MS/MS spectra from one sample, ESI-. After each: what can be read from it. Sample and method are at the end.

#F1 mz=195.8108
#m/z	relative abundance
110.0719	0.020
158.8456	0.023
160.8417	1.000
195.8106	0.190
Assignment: Reads as inorganic or metal-containing ion. It comes off at 332 s. Energy setting: 35.

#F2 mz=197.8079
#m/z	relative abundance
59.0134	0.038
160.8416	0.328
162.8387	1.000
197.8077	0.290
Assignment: Reads as inorganic or metal-containing ion. It comes off at 332 s. Energy setting: 35.

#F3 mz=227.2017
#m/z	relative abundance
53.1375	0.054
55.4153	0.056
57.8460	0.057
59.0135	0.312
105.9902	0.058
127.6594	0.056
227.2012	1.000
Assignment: The ion is C14H27O2-. This scan alone may not settle the call. It comes off at 332 s. Energy setting: 35.
Structure candidates for C14H28O2 [M-H]-, most likely first: Dodecyl acetate, CCCCCCCCCCCCOC(C)=O: 0.14; dodecan-6-yl acetate, CCCCCCC(CCCCC)OC(C)=O: 0.03; none of these: 0.83
Annotated peaks: 227.2012 = precursor; 59.0135 = C2H3O2- (loss of C12H24)

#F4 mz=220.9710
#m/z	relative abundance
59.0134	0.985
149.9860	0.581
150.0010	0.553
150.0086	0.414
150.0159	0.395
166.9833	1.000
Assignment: Reads as inorganic or metal-containing ion. This scan alone may not settle the call. It comes off at 333 s. Energy setting: 35.

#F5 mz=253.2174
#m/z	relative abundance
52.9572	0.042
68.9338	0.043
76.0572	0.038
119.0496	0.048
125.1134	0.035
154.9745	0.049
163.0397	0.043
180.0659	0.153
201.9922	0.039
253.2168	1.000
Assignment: Tentative composition C16H29O2-. It comes off at 334 s. Energy setting: 35.

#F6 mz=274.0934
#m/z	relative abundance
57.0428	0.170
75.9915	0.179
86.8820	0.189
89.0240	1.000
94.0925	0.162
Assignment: Likely formula C11H17NO7 ([M-H]-, ion C11H16NO7-). It comes off at 335 s. Energy setting: 35.
Structure candidates for C11H17NO7 [M-H]-, most likely first: CC(O)=NC1C2OCC(O2)C(O)C1OC(C)C(=O)O: 0.35; none of these: 0.65
Annotated peaks: 89.0240 = C3H5O3- (loss of C8H11NO4)

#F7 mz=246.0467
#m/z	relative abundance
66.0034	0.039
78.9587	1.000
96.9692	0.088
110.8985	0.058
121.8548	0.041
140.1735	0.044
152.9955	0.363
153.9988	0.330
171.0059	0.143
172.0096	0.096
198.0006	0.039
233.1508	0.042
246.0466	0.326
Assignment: [M-H]- of C6H15O8P; best candidate, uncertain: glycero-3-phospho-(1'-glycerol), O=P(O)(OCC(O)CO)OCC(O)CO. The selected precursor is its M+1 isotope peak. It comes off at 336 s. Energy setting: 35.

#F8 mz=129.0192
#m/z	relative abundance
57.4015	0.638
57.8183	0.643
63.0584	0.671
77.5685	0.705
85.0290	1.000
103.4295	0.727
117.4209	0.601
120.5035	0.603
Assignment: The ion is C5H5O4-. This scan alone may not settle the call. Much of the strong signal is not assigned to this ion. It comes off at 336 s. Energy setting: 35.

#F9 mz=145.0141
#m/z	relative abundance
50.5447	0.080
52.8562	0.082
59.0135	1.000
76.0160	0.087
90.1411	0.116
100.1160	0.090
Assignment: The ion is C5H5O5-. It comes off at 338 s. Energy setting: 35.
Annotated peaks: 59.0135 = C2H3O2- (loss of C3H2O3)

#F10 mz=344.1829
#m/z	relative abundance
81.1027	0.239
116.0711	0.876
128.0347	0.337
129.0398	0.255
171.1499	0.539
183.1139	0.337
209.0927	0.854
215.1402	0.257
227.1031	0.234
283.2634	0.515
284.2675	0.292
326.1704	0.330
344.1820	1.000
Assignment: [M-H]- of C15H27N3O6; a weak lead is Glu-Val-Val, CC(C)C(NC(=O)C(NC(=O)C(N)CCC(=O)O)C(C)C)C(=O)O or something close to it. It comes off at 338 s. Energy setting: 35.
Structure candidates for C15H27N3O6 [M-H]-, most likely first: Glu-Val-Val, CC(C)C(NC(=O)C(NC(=O)C(N)CCC(=O)O)C(C)C)C(=O)O: 0.40; none of these: 0.60
Annotated peaks: 344.1820 = precursor; 326.1704 = C15H24N3O5- (loss of H2O); 227.1031 = C10H15N2O4- (loss of C5H11NO2); 215.1402 = C10H19N2O3- (loss of C5H7NO3); 209.0927 = C10H13N2O3- (loss of C5H13NO3); 183.1139 = C9H15N2O2- (loss of C6H11NO4); 171.1499 = C9H19N2O- (loss of C6H7NO5); 128.0347 = C5H6NO3-; 116.0711 = C5H10NO2-

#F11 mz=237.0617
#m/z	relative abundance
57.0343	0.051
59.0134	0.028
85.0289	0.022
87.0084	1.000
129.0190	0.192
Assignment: [M-H]- of C8H14O8; best candidate, uncertain: O=C(O)C(=O)CC(O)C(O)C(O)C(O)CO. It comes off at 339 s. Energy setting: 35.
Structure candidates for C8H14O8 [M-H]-, most likely first: O=C(O)C(=O)CC(O)C(O)C(O)C(O)CO: 0.52; 3-Deoxy-manno-oct-2-ulosonic acid, O=C(O)C1(O)CC(O)C(O)C(C(O)CO)O1: 0.26; none of these: 0.22
Annotated peaks: 129.0190 = C5H5O4- (loss of C3H8O4); 87.0084 = C3H3O3- (loss of C5H10O5); 57.0343 = C3H5O- (loss of C5H8O7)

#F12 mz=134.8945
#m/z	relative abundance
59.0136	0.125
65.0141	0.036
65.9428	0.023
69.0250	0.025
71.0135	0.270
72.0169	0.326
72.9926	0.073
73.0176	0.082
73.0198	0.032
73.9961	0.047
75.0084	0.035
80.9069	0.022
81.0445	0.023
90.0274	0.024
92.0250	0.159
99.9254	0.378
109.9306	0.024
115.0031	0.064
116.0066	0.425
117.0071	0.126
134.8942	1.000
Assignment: Unassigned. The spectrum may be mixed. It comes off at 340 s. Energy setting: 35.

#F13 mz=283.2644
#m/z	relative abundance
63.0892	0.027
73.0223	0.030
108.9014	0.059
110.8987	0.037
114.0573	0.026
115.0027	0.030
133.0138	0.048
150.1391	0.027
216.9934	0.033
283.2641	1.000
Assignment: Tentative composition C18H35O2-. It comes off at 341 s. Energy setting: 35.

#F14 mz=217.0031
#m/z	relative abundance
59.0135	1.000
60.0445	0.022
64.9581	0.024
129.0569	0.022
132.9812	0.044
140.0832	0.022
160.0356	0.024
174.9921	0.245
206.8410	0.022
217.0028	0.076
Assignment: Tentative formulas, best first: C4H11O6P2- (57% of fragment height). Losses from the precursor: C2H2O to 174.9921. It comes off at 342 s. Energy setting: 35.

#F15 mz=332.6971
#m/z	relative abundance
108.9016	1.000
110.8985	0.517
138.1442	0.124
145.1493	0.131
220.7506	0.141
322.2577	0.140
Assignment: Reads as inorganic or metal-containing ion. It comes off at 343 s. Energy setting: 35.

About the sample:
Sample origin: Vibrio cholerae
MS platform: Thermo Fusion Orbitrap
Material: bacterial cells
Method: hilic neg
Strain: N16961 background
Sample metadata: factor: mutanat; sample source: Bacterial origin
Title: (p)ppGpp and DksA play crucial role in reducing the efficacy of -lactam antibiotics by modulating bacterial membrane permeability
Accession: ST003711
